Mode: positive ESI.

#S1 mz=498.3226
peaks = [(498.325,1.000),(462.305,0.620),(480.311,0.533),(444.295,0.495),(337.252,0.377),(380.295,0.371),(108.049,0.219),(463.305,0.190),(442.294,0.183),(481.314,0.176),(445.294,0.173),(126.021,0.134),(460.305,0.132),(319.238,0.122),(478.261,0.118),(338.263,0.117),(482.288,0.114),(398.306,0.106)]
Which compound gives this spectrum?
Ion C27H48NO5S+, likely [M+H]+ of C27H47NO5S; structure open. Likely class: Steroids and steroid derivatives. tR 297 s.
Chance of each structure for C27H47NO5S [M+H]+: CC(CCC(=O)NCCS(C)=O)C1CCC2C3C(O)CC4CC(O)CCC4(C)C3CC(O)C12C (0.40); CC(CCC(=O)NCCS(C)(=O)=O)C1CCC2C3CCC4CC(O)CCC4(C)C3CC(O)C12C (0.04); CC(CCC(=O)O)C1CCC2C3C(O)CC4CC(NCCS(C)=O)CCC4(C)C3CC(O)C12C (in silico) (0.03); none of these (0.53)
Assigned peaks: 108.049: C3H10NOS+; 126.021: C2H8NO3S+; 337.252: C24H33O+ (C3H15NO4S lost); 380.295: C26H38NO+ (CH10O4S lost); 398.306: C26H40NO2+ (CH8O3S lost); 444.295: C27H42NO2S+ (3 H2O lost); 462.305: C27H44NO3S+ (2 H2O lost); 498.325: C27H48NO5S+ (precursor)

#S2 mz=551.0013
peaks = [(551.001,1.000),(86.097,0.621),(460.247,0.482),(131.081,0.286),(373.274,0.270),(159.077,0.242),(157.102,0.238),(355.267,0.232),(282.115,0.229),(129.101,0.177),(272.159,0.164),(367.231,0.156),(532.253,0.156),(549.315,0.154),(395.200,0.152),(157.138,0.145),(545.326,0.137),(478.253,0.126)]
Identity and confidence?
Fragments with one fitting formula: 159.077 C6H11N2O3+, 157.102 C12H13+, 131.081 C5H11N2O2+. No confident formula. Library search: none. tR 298 s.

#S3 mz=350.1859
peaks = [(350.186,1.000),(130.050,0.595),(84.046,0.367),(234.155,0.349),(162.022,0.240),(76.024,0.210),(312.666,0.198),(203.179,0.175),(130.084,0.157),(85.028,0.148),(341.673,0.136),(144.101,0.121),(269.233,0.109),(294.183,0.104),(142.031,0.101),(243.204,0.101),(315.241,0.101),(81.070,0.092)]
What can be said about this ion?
Fragments with one fitting formula: 130.050 C5H8NO3+, 85.028 C4H5O2+, 81.070 C6H9+. No confident formula. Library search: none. tR 296 s.

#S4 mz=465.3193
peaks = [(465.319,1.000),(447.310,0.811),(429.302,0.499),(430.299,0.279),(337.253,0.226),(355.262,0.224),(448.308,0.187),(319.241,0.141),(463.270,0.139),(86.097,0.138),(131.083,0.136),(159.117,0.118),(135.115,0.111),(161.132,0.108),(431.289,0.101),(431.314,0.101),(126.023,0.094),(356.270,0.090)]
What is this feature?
Mass differences fit H2O to 447.310. Fragments with one fitting formula: 161.132 C12H17+, 159.117 C12H15+, 86.097 C5H12N+. Commonly read as 86.097 (leucine or isoleucine immonium), though other structures fit. No confident formula. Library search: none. tR 299 s.

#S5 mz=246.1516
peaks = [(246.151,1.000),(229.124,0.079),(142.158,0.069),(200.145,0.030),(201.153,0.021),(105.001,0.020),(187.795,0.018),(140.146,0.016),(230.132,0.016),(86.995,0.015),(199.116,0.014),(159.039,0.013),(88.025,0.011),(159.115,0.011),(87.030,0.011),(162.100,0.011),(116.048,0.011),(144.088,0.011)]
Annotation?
Fragments with one fitting formula: 142.158 C9H20N+. No confident formula. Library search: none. tR 294 s.

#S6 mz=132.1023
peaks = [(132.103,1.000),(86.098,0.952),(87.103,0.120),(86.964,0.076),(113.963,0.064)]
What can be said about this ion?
Ion formula probably C6H14NO2+. A better scan would help confirm this. tR 294 s.

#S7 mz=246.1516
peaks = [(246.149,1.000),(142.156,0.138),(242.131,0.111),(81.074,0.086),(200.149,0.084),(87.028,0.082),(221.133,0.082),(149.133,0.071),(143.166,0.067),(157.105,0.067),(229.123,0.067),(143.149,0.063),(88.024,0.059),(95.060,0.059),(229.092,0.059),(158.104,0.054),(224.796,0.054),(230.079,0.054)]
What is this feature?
No confident formula. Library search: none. tR 296 s.

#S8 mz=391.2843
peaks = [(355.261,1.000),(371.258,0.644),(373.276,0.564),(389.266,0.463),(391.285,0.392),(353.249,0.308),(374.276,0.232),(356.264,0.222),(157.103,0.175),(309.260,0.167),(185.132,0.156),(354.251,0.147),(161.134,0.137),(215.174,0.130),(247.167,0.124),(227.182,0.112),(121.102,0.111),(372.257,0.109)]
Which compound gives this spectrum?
The ion is C24H39O4+. A better scan would help confirm this. tR 294 s.

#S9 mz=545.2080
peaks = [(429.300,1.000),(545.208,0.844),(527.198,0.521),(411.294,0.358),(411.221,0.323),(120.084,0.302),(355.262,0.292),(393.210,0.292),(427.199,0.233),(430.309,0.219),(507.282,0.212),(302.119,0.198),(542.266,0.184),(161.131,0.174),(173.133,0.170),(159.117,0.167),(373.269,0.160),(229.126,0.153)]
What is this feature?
Mass differences fit H2O to 527.198. Fragments with one fitting formula: 173.133 C13H17+, 159.117 C12H15+. No confident formula. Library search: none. tR 294 s.

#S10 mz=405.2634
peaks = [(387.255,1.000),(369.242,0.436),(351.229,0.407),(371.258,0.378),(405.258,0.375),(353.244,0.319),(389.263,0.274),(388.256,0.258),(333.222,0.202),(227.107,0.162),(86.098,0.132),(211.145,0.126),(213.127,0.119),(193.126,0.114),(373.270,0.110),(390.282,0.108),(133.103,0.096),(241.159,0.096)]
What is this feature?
Mass differences fit H2O to 387.255, 2 H2O to 369.242. No confident formula. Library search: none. tR 295 s.

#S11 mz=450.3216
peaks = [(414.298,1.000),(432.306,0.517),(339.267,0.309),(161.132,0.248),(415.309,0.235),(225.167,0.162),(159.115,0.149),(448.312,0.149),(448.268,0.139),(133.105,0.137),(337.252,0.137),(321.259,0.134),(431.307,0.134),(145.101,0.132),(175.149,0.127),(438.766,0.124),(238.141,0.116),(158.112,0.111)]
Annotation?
The ion is C26H44NO5+. tR 295 s.

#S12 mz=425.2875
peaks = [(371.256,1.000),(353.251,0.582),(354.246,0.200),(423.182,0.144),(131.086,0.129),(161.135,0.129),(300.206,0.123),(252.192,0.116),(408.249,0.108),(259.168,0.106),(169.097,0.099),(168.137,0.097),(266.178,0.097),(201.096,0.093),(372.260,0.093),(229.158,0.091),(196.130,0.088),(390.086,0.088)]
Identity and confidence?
Ion formula probably C24H41O6+. tR 299 s.

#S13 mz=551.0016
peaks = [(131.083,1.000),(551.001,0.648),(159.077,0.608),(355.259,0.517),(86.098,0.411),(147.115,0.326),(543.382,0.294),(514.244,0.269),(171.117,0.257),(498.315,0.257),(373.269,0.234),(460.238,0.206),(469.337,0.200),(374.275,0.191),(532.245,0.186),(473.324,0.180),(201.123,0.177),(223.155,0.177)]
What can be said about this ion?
Fragments with one fitting formula: 171.117 C13H15+, 159.077 C6H11N2O3+. No confident formula. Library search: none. tR 298 s.

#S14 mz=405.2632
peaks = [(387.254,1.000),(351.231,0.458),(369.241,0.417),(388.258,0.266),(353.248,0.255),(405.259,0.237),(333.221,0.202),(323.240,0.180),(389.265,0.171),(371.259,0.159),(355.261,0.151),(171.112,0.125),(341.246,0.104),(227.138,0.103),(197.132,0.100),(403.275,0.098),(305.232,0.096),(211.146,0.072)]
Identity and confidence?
Ion C24H37O5+, likely [M+H]+ of C24H36O5; structure open. Likely class: Steroids and steroid derivatives. tR 294 s.
Chance of each structure for C24H36O5 [M+H]+: 3alpha-Hydroxy-1,7-dioxo-5beta-cholan-24-oic Acid, CC(CCC(=O)O)C1CCC2C3C(=O)CC4CC(O)CC(=O)C4(C)C3CCC12C (0.05); CC(CCC(=O)O)C1CCC2C3C(=O)C(O)C4CC(=O)CCC4(C)C3CCC12C (0.05); none of these (0.90)
Assigned peaks: 197.132: C15H17+; 305.232: C16H33O5+ (C8H4 lost); 333.221: C24H29O+ (H8O4 lost); 341.246: C23H33O2+ (CH2O2 + H2O lost); 351.231: C24H31O2+ (3 H2O lost); 387.254: C24H35O4+ (H2O lost); 405.259: C24H37O5+ (precursor)

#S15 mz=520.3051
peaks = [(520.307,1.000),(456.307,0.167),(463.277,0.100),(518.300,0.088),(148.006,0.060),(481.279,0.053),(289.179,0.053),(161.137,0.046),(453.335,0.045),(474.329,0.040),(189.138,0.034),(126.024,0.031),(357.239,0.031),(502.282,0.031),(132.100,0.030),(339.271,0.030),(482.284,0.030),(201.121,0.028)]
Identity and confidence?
Ion formula probably C27H47NNaO5S+. tR 296 s.

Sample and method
Sample origin: Mus musculus
Acquired on: maXis
Preparation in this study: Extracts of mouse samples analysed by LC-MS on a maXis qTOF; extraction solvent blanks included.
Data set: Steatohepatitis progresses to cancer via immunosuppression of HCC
Keywords: HCC, NAFLD, NASH
